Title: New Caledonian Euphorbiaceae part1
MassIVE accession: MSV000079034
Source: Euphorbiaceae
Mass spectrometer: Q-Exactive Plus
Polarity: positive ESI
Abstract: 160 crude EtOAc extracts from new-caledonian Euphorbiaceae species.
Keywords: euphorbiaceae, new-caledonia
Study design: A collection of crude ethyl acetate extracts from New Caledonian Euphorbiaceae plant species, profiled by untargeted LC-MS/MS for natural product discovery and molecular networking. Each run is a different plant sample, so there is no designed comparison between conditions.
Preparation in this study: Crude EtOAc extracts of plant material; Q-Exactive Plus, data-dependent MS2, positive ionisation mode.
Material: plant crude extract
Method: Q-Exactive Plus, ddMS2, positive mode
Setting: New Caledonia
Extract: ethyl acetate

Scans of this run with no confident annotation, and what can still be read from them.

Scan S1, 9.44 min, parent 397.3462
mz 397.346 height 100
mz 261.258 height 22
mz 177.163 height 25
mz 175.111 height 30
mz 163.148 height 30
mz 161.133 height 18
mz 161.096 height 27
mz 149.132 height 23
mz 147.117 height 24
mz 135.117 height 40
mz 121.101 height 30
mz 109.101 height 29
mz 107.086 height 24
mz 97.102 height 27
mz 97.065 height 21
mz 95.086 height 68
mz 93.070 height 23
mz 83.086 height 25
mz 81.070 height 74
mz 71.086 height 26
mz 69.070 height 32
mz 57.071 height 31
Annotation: Low-mass fragments fit 163.148 C12H19+, 161.133 C12H17+, 149.132 C11H17+, 109.101 C8H13+, 107.086 C8H11+, 97.102 C7H13+, 97.065 C6H9O+, 95.086 C7H11+, 93.070 C7H9+, 83.086 C6H11+, 81.070 C6H9+, 71.086 C5H11+, 69.070 C5H9+, 57.071 C4H9+. No formula scored well. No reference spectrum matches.

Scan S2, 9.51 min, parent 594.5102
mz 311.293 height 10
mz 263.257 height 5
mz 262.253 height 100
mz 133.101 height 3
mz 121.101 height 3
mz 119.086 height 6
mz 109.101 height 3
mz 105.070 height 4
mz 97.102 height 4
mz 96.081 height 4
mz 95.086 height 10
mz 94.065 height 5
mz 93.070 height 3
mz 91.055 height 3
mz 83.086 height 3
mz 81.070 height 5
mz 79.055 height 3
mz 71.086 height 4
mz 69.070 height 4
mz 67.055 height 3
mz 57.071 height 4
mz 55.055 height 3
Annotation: Low-mass fragments fit 119.086 C9H11+, 95.086 C7H11+, 94.065 C6H8N+. No formula scored well. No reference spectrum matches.

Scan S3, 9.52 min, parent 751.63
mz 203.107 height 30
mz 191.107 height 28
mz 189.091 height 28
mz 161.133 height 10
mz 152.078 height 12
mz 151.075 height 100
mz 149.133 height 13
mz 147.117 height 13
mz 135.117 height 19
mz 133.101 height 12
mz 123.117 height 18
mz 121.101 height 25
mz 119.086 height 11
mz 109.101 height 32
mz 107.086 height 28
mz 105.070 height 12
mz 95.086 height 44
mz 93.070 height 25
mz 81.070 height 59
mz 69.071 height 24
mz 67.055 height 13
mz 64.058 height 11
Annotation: Low-mass fragments fit 161.133 C12H17+, 149.133 C11H17+, 119.086 C9H11+, 109.101 C8H13+, 107.086 C8H11+, 105.070 C8H9+, 95.086 C7H11+, 93.070 C7H9+, 81.070 C6H9+, 69.071 C5H9+, 67.055 C5H7+. No formula scored well. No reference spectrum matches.

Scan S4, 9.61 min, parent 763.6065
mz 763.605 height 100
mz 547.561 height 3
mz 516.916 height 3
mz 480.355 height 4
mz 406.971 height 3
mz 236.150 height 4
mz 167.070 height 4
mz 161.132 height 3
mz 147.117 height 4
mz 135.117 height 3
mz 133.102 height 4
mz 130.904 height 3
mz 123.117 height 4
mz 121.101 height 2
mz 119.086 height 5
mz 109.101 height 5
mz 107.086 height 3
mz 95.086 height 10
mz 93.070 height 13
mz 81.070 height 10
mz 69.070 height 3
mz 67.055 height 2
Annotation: Low-mass fragments fit 161.132 C12H17+, 119.086 C9H11+, 109.101 C8H13+, 107.086 C8H11+, 95.086 C7H11+, 93.070 C7H9+, 81.070 C6H9+, 69.070 C5H9+, 67.055 C5H7+. No formula scored well. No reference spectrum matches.

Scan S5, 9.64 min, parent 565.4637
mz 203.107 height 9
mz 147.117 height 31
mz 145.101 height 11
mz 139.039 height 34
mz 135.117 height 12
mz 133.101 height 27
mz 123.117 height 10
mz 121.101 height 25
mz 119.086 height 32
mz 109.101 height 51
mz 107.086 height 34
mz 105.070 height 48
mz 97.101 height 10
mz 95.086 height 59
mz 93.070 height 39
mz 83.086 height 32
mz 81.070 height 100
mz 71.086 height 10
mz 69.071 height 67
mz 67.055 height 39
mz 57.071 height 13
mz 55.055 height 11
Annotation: Low-mass fragments fit 145.101 C11H13+, 119.086 C9H11+, 109.101 C8H13+, 107.086 C8H11+, 105.070 C8H9+, 97.101 C7H13+, 95.086 C7H11+, 93.070 C7H9+, 83.086 C6H11+, 81.070 C6H9+, 71.086 C5H11+, 69.071 C5H9+, 67.055 C5H7+, 57.071 C4H9+, 55.055 C4H7+. No formula scored well. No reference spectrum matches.

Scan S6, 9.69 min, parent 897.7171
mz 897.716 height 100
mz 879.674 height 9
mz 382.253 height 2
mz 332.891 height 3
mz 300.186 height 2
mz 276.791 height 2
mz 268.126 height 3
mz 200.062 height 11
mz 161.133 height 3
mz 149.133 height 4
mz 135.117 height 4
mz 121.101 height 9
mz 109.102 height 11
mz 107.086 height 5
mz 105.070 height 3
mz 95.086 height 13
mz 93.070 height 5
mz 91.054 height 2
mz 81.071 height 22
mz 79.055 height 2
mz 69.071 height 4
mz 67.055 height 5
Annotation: Low-mass fragments fit 161.133 C12H17+, 149.133 C11H17+, 109.102 C8H13+, 107.086 C8H11+, 105.070 C8H9+, 95.086 C7H11+, 93.070 C7H9+, 91.054 C7H7+, 81.071 C6H9+, 79.055 C6H7+, 69.071 C5H9+, 67.055 C5H7+. No formula scored well. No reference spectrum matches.

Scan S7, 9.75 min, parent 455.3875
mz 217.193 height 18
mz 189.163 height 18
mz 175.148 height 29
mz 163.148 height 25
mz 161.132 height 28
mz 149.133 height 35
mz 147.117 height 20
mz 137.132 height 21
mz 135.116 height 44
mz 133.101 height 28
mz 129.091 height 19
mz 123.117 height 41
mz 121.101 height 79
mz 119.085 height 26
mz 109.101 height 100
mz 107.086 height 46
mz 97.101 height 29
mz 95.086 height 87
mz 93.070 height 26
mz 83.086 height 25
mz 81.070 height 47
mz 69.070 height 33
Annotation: Low-mass fragments fit 163.148 C12H19+, 161.132 C12H17+, 149.133 C11H17+, 137.132 C10H17+, 119.085 C9H11+, 109.101 C8H13+, 107.086 C8H11+, 97.101 C7H13+, 95.086 C7H11+, 93.070 C7H9+, 83.086 C6H11+, 81.070 C6H9+, 69.070 C5H9+. No formula scored well. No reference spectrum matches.

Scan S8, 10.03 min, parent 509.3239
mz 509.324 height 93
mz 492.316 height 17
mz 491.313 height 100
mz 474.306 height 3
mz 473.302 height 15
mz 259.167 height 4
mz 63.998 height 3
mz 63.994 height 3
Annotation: No formula scored well. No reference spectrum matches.

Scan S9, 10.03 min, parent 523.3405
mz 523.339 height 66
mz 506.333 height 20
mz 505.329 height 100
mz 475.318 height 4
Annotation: No formula scored well. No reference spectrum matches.

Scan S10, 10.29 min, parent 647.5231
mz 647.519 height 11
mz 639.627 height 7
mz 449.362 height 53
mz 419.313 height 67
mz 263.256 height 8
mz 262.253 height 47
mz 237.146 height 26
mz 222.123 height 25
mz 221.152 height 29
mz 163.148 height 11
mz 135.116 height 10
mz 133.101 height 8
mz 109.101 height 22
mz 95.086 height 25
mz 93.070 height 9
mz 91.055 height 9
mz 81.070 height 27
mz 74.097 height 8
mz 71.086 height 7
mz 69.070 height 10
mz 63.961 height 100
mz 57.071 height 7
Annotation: Low-mass fragments fit 163.148 C12H19+, 109.101 C8H13+, 95.086 C7H11+, 93.070 C7H9+, 91.055 C7H7+, 81.070 C6H9+, 74.097 C4H12N+, 71.086 C5H11+, 69.070 C5H9+, 57.071 C4H9+. No formula scored well. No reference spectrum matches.

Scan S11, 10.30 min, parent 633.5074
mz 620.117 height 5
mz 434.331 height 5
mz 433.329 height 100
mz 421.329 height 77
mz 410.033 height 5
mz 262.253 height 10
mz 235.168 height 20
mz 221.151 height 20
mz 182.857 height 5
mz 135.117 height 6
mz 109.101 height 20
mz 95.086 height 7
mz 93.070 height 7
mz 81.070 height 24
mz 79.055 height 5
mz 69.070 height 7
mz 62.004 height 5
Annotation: Low-mass fragments fit 109.101 C8H13+, 95.086 C7H11+, 93.070 C7H9+, 81.070 C6H9+, 69.070 C5H9+. No formula scored well. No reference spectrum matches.

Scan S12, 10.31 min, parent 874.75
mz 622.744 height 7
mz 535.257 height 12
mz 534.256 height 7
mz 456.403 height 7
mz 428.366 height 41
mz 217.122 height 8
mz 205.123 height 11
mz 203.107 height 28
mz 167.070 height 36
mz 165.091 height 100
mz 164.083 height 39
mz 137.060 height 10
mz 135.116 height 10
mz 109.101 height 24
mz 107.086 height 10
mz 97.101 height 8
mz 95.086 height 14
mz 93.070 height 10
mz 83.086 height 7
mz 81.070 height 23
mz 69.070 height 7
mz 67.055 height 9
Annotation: Low-mass fragments fit 109.101 C8H13+, 107.086 C8H11+, 97.101 C7H13+, 95.086 C7H11+, 93.070 C7H9+, 83.086 C6H11+, 81.070 C6H9+, 69.070 C5H9+, 67.055 C5H7+. No formula scored well. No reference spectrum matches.

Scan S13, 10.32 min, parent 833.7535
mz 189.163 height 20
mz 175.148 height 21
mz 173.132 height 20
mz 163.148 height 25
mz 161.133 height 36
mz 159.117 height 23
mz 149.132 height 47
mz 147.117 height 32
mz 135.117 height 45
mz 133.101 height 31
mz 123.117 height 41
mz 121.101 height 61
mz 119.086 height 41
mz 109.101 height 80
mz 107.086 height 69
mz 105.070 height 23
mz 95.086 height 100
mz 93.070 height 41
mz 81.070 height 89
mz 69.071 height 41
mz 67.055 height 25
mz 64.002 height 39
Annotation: Low-mass fragments fit 173.132 C13H17+, 163.148 C12H19+, 161.133 C12H17+, 159.117 C12H15+, 149.132 C11H17+, 119.086 C9H11+, 109.101 C8H13+, 107.086 C8H11+, 105.070 C8H9+, 95.086 C7H11+, 93.070 C7H9+, 81.070 C6H9+, 69.071 C5H9+, 67.055 C5H7+. No formula scored well. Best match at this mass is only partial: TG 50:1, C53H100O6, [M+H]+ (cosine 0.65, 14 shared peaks).

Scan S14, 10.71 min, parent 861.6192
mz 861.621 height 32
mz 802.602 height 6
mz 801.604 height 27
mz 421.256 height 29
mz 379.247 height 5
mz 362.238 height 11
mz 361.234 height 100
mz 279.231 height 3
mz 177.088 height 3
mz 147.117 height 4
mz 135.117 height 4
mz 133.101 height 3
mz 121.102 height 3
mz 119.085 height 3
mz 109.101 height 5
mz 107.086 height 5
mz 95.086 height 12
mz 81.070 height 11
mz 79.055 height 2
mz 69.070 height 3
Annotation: Low-mass fragments fit 109.101 C8H13+, 95.086 C7H11+, 81.070 C6H9+. No formula scored well. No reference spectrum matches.

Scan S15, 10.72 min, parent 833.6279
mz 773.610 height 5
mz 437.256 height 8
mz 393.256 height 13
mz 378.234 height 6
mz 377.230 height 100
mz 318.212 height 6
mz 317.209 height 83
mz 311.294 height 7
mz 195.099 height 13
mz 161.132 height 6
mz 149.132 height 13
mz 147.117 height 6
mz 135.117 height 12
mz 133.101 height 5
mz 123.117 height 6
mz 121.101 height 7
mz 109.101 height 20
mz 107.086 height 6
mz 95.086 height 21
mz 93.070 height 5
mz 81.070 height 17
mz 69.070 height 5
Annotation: Low-mass fragments fit 161.132 C12H17+, 149.132 C11H17+, 109.101 C8H13+, 107.086 C8H11+, 95.086 C7H11+, 93.070 C7H9+, 81.070 C6H9+, 69.070 C5H9+. No formula scored well. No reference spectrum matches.
